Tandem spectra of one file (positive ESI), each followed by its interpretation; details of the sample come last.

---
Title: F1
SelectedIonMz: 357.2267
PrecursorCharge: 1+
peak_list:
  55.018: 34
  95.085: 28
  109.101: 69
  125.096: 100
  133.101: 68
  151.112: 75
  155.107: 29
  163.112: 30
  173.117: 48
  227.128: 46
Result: C19H33O6+; most likely C19H32O6 as [M+H]+. No structure assigned. It comes off at 4.6 min.
Assigned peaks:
  55.018 = C3H3O+
  95.085 = C7H11+
  109.101 = C8H13+
  125.096 = C8H13O+
  133.101 = C10H13+
  151.112 = C10H15O+
  155.107 = C9H15O2+
  163.112 = C11H15O+
  173.117 = C9H17O3+
  227.128 = C12H19O4+

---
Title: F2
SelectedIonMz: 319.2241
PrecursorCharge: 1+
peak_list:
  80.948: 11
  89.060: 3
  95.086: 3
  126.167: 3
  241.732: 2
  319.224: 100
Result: Tentative composition C18H32NaO3+. It comes off at 5.3 min.

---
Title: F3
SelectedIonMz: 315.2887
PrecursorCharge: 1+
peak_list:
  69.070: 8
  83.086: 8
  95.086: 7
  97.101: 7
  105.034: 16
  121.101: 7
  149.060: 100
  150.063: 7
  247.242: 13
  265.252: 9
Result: C19H39O3+; most likely C19H38O3 as [M+H]+. No structure assigned. It comes off at 5.5 min.

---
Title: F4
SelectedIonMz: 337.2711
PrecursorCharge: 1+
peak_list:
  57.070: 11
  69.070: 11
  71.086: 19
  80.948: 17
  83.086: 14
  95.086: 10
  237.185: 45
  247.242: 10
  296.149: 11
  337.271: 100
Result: Tentative composition C19H38NaO3+. This ion alone may not settle the call. It comes off at 5.5 min.
Assigned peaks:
  57.070 = C4H9+
  69.070 = C5H9+
  71.086 = C5H11+
  83.086 = C6H11+
  95.086 = C7H11+
  247.242 = C18H31+
  337.271 = precursor

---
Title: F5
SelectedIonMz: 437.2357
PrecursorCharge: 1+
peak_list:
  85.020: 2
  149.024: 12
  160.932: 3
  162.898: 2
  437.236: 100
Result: [M+Na]+ of C18H38O10, probably Nonaethylene glycol, OCCOCCOCCOCCOCCOCCOCCOCCOCCO. Likely class: Organooxygen compounds. This ion alone may not settle the call. It comes off at 9.1 min.
Assigned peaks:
  149.024 = C8H5O3+
  437.236 = precursor

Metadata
Source given for the study: environmental samples
MS platform: Q Exactive
Preparation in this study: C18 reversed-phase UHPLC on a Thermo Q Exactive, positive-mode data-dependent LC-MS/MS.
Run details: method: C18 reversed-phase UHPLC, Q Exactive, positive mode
Title: EMP 500 Metabolomics
Accession: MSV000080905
